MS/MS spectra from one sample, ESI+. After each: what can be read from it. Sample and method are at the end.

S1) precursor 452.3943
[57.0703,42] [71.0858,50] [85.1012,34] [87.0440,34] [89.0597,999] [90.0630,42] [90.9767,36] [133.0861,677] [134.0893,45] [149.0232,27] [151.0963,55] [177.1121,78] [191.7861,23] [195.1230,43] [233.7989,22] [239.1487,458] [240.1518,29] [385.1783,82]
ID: Likely CCCCCCCCCCCCCCOCCOCCOCCOCCOCCO or a close isomer (C24H50O6, [M+NH4]+). Observed at 6.6 min.
Ranked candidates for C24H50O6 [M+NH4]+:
CCCCCCCCCCCCCCOCCOCCOCCOCCOCCO 74%
other 26%

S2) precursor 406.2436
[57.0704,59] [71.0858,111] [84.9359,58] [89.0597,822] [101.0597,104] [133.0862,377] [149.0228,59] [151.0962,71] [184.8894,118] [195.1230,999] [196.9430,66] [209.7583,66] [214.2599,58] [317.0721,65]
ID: Ion formula probably C19H36NO8+. The call may need more than this one scan. Observed at 6.6 min.

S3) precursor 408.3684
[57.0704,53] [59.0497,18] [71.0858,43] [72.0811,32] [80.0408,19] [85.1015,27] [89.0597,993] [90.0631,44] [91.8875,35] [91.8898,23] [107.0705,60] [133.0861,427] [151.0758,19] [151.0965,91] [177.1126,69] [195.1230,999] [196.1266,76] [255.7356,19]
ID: [M+NH4]+ of C22H46O5; a weak lead is 2-[2-[2-(2-tetradecoxyethoxy)ethoxy]ethoxy]ethanol, CCCCCCCCCCCCCCOCCOCCOCCOCCO or something close to it. Likely class: Organooxygen compounds. Observed at 6.6 min.
Ranked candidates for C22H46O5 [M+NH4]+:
2-[2-[2-(2-tetradecoxyethoxy)ethoxy]ethoxy]ethanol, CCCCCCCCCCCCCCOCCOCCOCCOCCO 63%
other 37%

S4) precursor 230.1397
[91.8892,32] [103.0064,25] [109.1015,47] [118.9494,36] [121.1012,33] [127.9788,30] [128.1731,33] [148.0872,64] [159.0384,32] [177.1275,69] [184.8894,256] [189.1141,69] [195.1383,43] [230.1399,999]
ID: Ion formula probably C12H16N5+. The call may need more than this one scan. Observed at 6.6 min.

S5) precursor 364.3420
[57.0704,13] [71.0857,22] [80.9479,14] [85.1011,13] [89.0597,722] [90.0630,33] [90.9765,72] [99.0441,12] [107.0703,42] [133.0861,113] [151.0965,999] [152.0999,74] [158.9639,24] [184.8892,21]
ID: [M+NH4]+ of C20H42O4; a weak lead is 2-[2-(2-tetradecoxyethoxy)ethoxy]ethanol, CCCCCCCCCCCCCCOCCOCCOCCO or something close to it. Likely class: Organooxygen compounds. Observed at 6.7 min.
Ranked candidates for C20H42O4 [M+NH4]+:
2-[2-(2-tetradecoxyethoxy)ethoxy]ethanol, CCCCCCCCCCCCCCOCCOCCOCCO 59%
other 41%

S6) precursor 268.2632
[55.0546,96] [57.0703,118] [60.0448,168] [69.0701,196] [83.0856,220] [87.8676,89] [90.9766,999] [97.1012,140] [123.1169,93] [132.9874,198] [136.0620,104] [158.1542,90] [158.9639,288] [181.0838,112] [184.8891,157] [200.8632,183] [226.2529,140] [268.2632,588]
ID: Ion formula probably C17H34NO+. Some main peaks are unassigned, so the spectrum may be mixed. Observed at 6.7 min.

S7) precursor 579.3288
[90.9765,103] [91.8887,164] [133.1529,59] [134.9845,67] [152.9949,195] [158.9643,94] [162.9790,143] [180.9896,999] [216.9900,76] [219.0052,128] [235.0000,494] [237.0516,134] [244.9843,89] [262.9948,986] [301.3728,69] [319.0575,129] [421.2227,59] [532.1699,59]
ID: Ion C28H52O10P+, likely [M+H]+ of C28H51O10P; structure open. Observed at 6.7 min.
Ranked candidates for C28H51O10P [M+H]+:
CCCCOC(=O)CC(C(=O)OCCCC)P(=O)(OCCCC)C(CC(=O)OCCCC)C(=O)OCCCC (in silico) 18%
other 82%

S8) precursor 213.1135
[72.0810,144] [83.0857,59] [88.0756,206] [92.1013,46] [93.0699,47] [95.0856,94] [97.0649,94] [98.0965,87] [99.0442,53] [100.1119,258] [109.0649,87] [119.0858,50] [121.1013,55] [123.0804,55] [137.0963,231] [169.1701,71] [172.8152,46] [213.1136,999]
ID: Small ions: 137.0963 C9H13O+, 100.1119 C6H14N+, 97.0649 C6H9O+, 95.0856 C7H11+, 72.0810 C4H10N+. Observed at 6.8 min.

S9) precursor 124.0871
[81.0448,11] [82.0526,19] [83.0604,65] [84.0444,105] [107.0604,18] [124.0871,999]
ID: Ion formula probably C6H10N3+. Observed at 6.8 min.

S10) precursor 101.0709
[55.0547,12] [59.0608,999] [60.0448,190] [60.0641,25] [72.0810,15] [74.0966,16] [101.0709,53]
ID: Ion C4H9N2O+, likely [M+H]+ of C4H8N2O; structure open. Likely class: Carboxylic acids and derivatives. Observed at 6.8 min.
Ranked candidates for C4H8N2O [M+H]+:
N-(1-aminoethylidene)acetamide, CC(=O)N=C(C)N 20%
N-(methyliminomethyl)acetamide, CN=CNC(C)=O 5%
other 75%

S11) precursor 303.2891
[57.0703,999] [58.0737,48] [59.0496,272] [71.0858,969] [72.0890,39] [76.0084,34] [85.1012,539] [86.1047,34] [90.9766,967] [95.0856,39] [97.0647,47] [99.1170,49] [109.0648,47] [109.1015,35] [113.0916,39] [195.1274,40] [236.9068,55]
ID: [M+H]+ of C18H38O3; a weak lead is 1-(1-dodecoxypropan-2-yloxy)propan-2-ol, CCCCCCCCCCCCOCC(C)OCC(C)O or something close to it. Likely class: Organooxygen compounds. Observed at 6.8 min.
Ranked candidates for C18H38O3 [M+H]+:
1-(1-dodecoxypropan-2-yloxy)propan-2-ol, CCCCCCCCCCCCOCC(C)OCC(C)O 54%
2-(2-dodecoxypropoxy)propan-1-ol, CCCCCCCCCCCCOC(C)COC(C)CO 8%
2-(2-tetradecoxyethoxy)ethanol, CCCCCCCCCCCCCCOCCOCCO 3%
other 35%

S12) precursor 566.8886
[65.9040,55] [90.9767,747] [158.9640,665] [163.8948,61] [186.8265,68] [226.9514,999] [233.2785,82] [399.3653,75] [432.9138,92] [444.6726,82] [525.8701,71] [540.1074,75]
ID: Reads as inorganic or metal-containing ion. Observed at 6.8 min.

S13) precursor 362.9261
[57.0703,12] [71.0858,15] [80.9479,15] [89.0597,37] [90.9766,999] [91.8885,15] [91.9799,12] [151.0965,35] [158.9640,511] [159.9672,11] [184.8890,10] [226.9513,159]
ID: Probably not a sample metabolite as such: salt cluster ion, C5H5O10Na6+. Observed at 6.8 min.

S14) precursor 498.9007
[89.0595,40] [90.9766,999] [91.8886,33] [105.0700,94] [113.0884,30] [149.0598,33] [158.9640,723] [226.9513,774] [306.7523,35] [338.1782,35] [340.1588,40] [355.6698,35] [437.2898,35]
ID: Probably not a sample metabolite as such: salt cluster ion, C7H3O10F6Na6+. Observed at 6.9 min.

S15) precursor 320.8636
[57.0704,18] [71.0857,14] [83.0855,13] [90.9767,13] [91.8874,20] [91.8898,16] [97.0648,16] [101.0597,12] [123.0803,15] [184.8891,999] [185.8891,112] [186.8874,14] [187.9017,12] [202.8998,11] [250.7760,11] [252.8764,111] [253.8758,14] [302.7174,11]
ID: Reads as inorganic or metal-containing ion. Observed at 6.9 min.

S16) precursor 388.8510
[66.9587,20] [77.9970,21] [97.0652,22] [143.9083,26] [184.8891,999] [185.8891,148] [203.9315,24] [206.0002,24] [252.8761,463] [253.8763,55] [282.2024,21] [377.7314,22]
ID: Reads as inorganic or metal-containing ion. Observed at 6.9 min.

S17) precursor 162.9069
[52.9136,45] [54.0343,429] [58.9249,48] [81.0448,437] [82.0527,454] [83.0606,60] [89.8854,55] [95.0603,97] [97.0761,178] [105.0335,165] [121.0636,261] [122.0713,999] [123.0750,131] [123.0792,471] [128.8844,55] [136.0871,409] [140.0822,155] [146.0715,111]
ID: Unknown. Observed at 6.9 min.

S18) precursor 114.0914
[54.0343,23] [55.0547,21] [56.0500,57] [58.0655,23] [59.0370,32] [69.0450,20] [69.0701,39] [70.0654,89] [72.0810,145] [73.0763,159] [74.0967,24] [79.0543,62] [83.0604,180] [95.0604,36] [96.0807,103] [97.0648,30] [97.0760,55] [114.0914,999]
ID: Ion C6H12NO+, likely [M+H]+ of C6H11NO; structure open. Observed at 7.0 min.

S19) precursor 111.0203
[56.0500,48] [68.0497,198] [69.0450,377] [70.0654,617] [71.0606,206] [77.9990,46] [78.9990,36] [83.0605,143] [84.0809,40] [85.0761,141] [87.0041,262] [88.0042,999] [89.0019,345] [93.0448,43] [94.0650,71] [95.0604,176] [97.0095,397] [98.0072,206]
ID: No confident match or formula. Observed at 7.0 min.

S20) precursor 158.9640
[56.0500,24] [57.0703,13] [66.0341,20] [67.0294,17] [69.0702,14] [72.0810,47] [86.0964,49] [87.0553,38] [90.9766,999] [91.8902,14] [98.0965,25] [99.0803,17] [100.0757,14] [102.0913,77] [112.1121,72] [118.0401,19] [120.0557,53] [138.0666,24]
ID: Unassigned. Observed at 7.0 min.

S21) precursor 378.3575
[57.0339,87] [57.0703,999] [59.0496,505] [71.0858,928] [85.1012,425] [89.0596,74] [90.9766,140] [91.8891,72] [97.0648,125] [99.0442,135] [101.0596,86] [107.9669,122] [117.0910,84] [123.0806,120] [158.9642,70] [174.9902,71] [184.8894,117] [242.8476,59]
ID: Ion C21H48NO4+, likely [M+NH4]+ of C21H44O4; structure open. Observed at 7.1 min.
Ranked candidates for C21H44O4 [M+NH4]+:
1-[1-(1-dodecoxypropan-2-yloxy)propan-2-yloxy]propan-2-ol, CCCCCCCCCCCCOCC(C)OCC(C)OCC(C)O 28%
2-[2-(2-pentadecoxyethoxy)ethoxy]ethanol, CCCCCCCCCCCCCCCOCCOCCOCCO 8%
other 64%

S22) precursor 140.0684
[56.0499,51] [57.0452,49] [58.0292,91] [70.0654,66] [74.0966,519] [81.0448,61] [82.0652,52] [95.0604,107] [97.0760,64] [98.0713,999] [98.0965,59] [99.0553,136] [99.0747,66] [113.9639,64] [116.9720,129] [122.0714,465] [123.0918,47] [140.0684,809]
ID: Small ions: 99.0553 C4H7N2O+, 98.0713 C4H8N3+, 95.0604 C5H7N2+, 70.0654 C4H8N+, 58.0292 C2H4NO+. Observed at 7.1 min.

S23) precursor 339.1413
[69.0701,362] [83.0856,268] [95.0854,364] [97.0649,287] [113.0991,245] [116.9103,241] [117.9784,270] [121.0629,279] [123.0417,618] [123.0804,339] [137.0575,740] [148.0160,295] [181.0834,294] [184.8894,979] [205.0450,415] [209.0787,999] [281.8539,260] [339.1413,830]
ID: Ion formula probably C15H24NaO7+. Observed at 7.1 min.

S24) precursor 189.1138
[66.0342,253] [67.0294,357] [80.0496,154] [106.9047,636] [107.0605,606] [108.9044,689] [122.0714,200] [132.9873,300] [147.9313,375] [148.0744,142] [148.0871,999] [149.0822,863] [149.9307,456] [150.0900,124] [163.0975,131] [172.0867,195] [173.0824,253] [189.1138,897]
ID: Ion formula probably C10H13N4+. Observed at 7.1 min.

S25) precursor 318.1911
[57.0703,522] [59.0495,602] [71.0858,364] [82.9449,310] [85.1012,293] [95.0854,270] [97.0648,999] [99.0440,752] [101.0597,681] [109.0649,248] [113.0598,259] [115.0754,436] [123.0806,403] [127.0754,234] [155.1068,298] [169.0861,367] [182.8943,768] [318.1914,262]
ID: Ion C15H28NO6+, likely [M+NH4]+ of C15H24O6; structure open. Observed at 7.1 min.
